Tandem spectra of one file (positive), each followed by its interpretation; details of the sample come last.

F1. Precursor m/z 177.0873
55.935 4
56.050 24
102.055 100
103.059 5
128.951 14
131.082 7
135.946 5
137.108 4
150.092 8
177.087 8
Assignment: Tentatively Ethylenediaminediacetic acid, O=C(O)CNCCNCC(=O)O (C6H12N2O4, [M+H]+). Class: Carboxylic acids and derivatives. This scan alone may not settle the call. Retention 2.0 min.
Fragment ions: 56.050 C3H6N+; 102.055 C4H8NO2+ (loss of C2H5NO2); 131.082 C5H11N2O2+ (loss of CH2O2); 177.087 precursor
Candidates for C6H12N2O4 [M+H]+, with the chance of each: Ethylenediaminediacetic acid, O=C(O)CNCCNCC(=O)O (0.65); 2-amino-4-(2-aminoacetyl)oxybutanoic acid, NCC(=O)OCCC(N)C(=O)O (0.04); none of these (0.31)

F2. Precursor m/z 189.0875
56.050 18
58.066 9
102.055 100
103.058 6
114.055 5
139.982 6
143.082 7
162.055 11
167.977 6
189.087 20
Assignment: Ion formula probably C7H13N2O4+. May be an in-source fragment. Retention 2.1 min.
Fragment ions: 56.050 C3H6N+; 58.066 C3H8N+; 102.055 C4H8NO2+ (loss of C3H5NO2); 114.055 C5H8NO2+ (loss of C2H5NO2); 143.082 C6H11N2O2+ (loss of CH2O2); 189.087 precursor

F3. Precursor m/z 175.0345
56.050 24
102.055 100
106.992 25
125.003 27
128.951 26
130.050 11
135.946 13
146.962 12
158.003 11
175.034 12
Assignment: Reads as inorganic or metal-containing ion. This scan alone may not settle the call. Retention 2.1 min.

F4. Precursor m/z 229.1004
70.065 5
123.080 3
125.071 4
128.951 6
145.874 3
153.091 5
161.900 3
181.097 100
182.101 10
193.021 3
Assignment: [M+H]+ of C10H16N2O2S; a weak lead is cyclo(methionylpropyl), CSCCC1NC(=O)C2CCCN2C1=O or something close to it. Retention 2.1 min.
Fragment ions: 70.065 C4H8N+; 125.071 C6H9N2O+; 153.091 C9H13O2+ (loss of CH4N2S); 181.097 C9H13N2O2+ (loss of CH4S)
Candidates for C10H16N2O2S [M+H]+, with the chance of each: cyclo(methionylpropyl), CSCCC1NC(=O)C2CCCN2C1=O (0.57); none of these (0.43)

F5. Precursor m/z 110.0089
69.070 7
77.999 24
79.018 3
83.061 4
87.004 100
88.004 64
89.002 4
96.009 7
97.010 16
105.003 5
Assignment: Likely magnesium adduct ion: MgC3H4NO2+. Retention 2.1 min.

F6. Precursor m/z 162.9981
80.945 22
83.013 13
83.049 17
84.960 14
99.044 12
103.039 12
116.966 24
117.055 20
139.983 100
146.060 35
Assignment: Reads as inorganic or metal-containing ion. This scan alone may not settle the call. Retention 2.2 min.

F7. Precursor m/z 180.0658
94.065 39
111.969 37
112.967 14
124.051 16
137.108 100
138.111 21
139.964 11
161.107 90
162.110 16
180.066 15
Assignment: The ion is C9H10NO3+. This scan alone may not settle the call. Much of the strong signal is not assigned to this ion. Retention 2.2 min.

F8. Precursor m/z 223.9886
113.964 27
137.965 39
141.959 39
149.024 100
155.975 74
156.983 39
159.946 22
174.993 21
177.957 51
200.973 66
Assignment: Reads as inorganic or metal-containing ion. Retention 2.2 min.

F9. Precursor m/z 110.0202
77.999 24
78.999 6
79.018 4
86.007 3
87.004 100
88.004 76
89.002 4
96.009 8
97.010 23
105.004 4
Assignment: Likely magnesium adduct ion: MgC2H4N3O+. Retention 2.2 min.

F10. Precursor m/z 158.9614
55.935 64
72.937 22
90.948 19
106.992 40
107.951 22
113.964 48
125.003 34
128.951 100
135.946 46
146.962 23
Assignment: Reads as inorganic or metal-containing ion. Retention 2.2 min.

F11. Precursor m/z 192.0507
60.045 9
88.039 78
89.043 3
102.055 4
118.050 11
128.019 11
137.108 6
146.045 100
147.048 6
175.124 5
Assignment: Likely Nitrilotriacetic acid, O=C(O)CN(CC(=O)O)CC(=O)O (C6H9NO6, [M+H]+). Retention 2.2 min.
Fragment ions: 60.045 C2H6NO+; 88.039 C3H6NO2+; 118.050 C4H8NO3+ (loss of C2H2O3); 128.019 CH6NO6+ (loss of C5H4); 146.045 C5H8NO4+ (loss of CH2O2)
Candidates for C6H9NO6 [M+H]+, with the chance of each: Nitrilotriacetic acid, O=C(O)CN(CC(=O)O)CC(=O)O (0.86); none of these (0.14)

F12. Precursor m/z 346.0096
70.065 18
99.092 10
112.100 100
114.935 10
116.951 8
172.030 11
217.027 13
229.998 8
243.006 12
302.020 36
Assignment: Losses from the precursor: CO2 to 302.020. Low-mass fragments fit 99.092 C5H11N2+, 70.065 C4H8N+. Often a marker: 70.065 (proline immonium); isomers are possible. Retention 2.2 min.

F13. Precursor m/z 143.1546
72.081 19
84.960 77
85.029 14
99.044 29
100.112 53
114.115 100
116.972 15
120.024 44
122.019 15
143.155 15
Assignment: C8H19N2+; most likely C8H18N2 as [M+H]+. No structure assigned. Retention 2.2 min.

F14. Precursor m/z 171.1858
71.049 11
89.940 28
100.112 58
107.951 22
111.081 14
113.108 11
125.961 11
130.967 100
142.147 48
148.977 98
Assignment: The ion is C10H23N2+. This scan alone may not settle the call. Much of the strong signal is not assigned to this ion. Retention 2.3 min.

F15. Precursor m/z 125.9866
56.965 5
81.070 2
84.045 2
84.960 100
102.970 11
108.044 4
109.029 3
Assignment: Likely calcium adduct ion: CaC3H4NO2+. Retention 2.3 min.

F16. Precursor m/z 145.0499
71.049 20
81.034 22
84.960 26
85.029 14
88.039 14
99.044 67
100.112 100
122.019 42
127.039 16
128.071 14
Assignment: The ion is C6H9O4+. Much of the strong signal is not assigned to this ion. Retention 2.3 min.

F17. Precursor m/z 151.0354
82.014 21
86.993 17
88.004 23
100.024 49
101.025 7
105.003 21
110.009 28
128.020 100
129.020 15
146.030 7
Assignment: Likely magnesium adduct ion: MgC5H7N2O2+. Retention 2.3 min.

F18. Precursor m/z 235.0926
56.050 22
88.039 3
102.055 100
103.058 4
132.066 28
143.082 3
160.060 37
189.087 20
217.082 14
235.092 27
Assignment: Likely Ethylenediaminetriacetic acid, O=C(O)CNCCN(CC(=O)O)CC(=O)O (C8H14N2O6, [M+H]+). Retention 2.3 min.
Fragment ions: 56.050 C3H6N+; 102.055 C4H8NO2+ (piece *CCNCC(=O)O); 132.066 C5H10NO3+; 160.060 C6H10NO4+ (piece *CCN(CC(=O)O)CC(=O)O); 189.087 C7H13N2O4+ (loss of CH2O2); 217.082 C8H13N2O5+ (loss of H2O); 235.092 precursor
Candidates for C8H14N2O6 [M+H]+, with the chance of each: Ethylenediaminetriacetic acid, O=C(O)CNCCN(CC(=O)O)CC(=O)O (0.71); none of these (0.29)

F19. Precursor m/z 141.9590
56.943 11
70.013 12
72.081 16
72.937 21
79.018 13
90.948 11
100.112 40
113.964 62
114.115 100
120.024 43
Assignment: Likely iron adduct ion: FeC3H4NO2+. Retention 2.3 min.

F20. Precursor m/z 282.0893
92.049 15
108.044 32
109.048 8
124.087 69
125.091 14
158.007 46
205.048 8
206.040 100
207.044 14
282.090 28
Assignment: Low-mass fragments fit 124.087 C6H10N3+, 108.044 C6H6NO+, 92.049 C6H6N+. Retention 2.3 min.

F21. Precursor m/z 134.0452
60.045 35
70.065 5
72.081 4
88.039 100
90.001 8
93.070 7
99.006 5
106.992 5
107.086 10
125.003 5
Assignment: Likely Iminodiacetic acid, O=C(O)CNCC(=O)O (C4H7NO4, [M+H]+). Retention 2.4 min.
Fragment ions: 60.045 C2H6NO+ (loss of C2H2O3); 88.039 C3H6NO2+ (loss of CH2O2)
Candidates for C4H7NO4 [M+H]+, with the chance of each: Iminodiacetic acid, O=C(O)CNCC(=O)O (0.80); none of these (0.20)

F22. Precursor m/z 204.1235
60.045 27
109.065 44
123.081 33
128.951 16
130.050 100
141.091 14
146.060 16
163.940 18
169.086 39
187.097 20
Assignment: The ion is C9H18NO4+. This scan alone may not settle the call. Retention 2.4 min.
Fragment ions: 60.045 C2H6NO+; 109.065 C7H9O+ (loss of C2H9NO3); 123.081 C8H11O+ (loss of CH7NO3); 130.050 C5H8NO3+ (loss of C4H10O); 141.091 C8H13O2+ (loss of CH5NO2); 169.086 C9H13O3+ (loss of H2O + NH3); 187.097 C9H15O4+ (loss of NH3)

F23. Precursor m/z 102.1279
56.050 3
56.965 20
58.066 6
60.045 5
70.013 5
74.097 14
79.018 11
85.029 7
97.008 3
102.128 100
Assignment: C6H16N+; most likely C6H15N as [M+H]+. No structure assigned. Retention 2.4 min.

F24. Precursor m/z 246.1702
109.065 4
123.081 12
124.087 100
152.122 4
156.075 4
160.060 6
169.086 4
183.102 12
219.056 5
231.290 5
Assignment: The ion is C12H24NO4+. This scan alone may not settle the call. Retention 2.4 min.

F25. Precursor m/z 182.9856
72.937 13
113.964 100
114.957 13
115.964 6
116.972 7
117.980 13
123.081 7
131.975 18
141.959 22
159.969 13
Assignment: Reads as inorganic or metal-containing ion. Retention 2.4 min.

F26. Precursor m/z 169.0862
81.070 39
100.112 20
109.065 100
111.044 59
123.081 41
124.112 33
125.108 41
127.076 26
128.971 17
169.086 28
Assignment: C9H13O3+; most likely C9H12O3 as [M+H]+. No structure assigned. Retention 2.4 min.
Fragment ions: 81.070 C6H9+ (loss of C3H4O3); 109.065 C7H9O+ (loss of C2H4O2); 111.044 C6H7O2+ (loss of C3H6O); 123.081 C8H11O+ (loss of CH2O2); 127.076 C7H11O2+ (loss of C2H2O); 169.086 precursor
Candidates for C9H12O3 [M+H]+, with the chance of each: 3-methyl-2-(3-oxobutyl)-2H-furan-5-one, CC(=O)CCC1OC(=O)C=C1C (0.13); 3,5-dimethyl-5-(2-oxopropyl)furan-2-one, CC(=O)CC1(C)C=C(C)C(=O)O1 (0.05); CC(=O)CCC1=C(C)COC1=O (in silico) (0.04); none of these (0.78)

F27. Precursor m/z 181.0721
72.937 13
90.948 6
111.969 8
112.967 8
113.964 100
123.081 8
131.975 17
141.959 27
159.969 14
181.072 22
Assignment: Ion formula probably C7H9N4O2+. Much of the strong signal is not assigned to this ion. Retention 2.4 min.

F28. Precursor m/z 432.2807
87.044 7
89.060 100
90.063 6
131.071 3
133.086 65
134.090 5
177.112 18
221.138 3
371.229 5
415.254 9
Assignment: Likely Nonaethylene glycol, OCCOCCOCCOCCOCCOCCOCCOCCOCCO (C18H38O10, [M+NH4]+). Retention 2.5 min.
Fragment ions: 87.044 C4H7O2+; 89.060 C4H9O2+ (piece *CCOCCO); 133.086 C6H13O3+ (piece *CCOCCOCCO); 177.112 C8H17O4+ (piece *CCOCCOCCOCCO); 371.229 C16H35O9+ (piece *OCCOCCOCCOCCOCCOCCOCCOCCO); 415.254 C18H39O10+ (loss of NH3)
Candidates for C18H38O10 [M+NH4]+, with the chance of each: Nonaethylene glycol, OCCOCCOCCOCCOCCOCCOCCOCCOCCO (0.87); none of these (0.13)

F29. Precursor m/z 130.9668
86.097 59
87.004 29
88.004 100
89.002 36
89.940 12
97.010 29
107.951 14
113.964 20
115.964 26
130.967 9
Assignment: Likely iron adduct ion: FeC2H5NO2+. This scan alone may not settle the call. Retention 2.5 min.

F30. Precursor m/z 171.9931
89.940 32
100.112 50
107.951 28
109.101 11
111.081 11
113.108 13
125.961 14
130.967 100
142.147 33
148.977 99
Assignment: Likely iron adduct ion: FeC4H8N2O2+. Retention 2.5 min.

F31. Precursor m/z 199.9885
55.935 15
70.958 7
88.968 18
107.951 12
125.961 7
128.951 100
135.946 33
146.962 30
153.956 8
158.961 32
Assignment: Reads as inorganic or metal-containing ion. Retention 2.5 min.

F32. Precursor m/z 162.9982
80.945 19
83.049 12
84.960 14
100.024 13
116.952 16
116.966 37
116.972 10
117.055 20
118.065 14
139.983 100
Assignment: Reads as inorganic or metal-containing ion. This scan alone may not settle the call. Retention 2.5 min.

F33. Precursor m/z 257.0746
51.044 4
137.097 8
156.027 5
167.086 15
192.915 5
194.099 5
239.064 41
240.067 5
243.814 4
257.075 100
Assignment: Ion formula probably C14H13N2OS+. This scan alone may not settle the call. Retention 2.5 min.
Fragment ions: 167.086 C13H11+ (loss of CH2N2OS); 239.064 C14H11N2S+ (loss of H2O); 257.075 precursor
Candidates for C14H12N2OS [M+H]+, with the chance of each: OCc1nc2ccc(Sc3ccccc3)cc2[nH]1 (in silico) (0.08); [2-amino-5-(1,3-benzothiazol-2-yl)phenyl]methanol, Nc1ccc(-c2nc3ccccc3s2)cc1CO (0.05); none of these (0.87)

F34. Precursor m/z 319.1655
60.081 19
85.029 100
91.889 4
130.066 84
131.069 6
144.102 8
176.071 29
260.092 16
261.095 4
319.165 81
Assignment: Tentatively C[N+](C)(C)CC(CC(=O)[O-])OC(=O)Cc1c[nH]c2ccccc12 (C17H22N2O4, [M+H]+). Class: Indoles and derivatives. Retention 2.6 min.
Fragment ions: 60.081 C3H10N+; 85.029 C4H5O2+; 130.066 C9H8N+; 144.102 C7H14NO2+; 176.071 C10H10NO2+; 260.092 C14H14NO4+ (loss of C3H9N); 319.165 precursor
Candidates for C17H22N2O4 [M+H]+, with the chance of each: C[N+](C)(C)CC(CC(=O)[O-])OC(=O)Cc1c[nH]c2ccccc12 (0.62); none of these (0.38)

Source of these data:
Organism: Homo sapiens
Mass spectrometer: Q Exactive
Study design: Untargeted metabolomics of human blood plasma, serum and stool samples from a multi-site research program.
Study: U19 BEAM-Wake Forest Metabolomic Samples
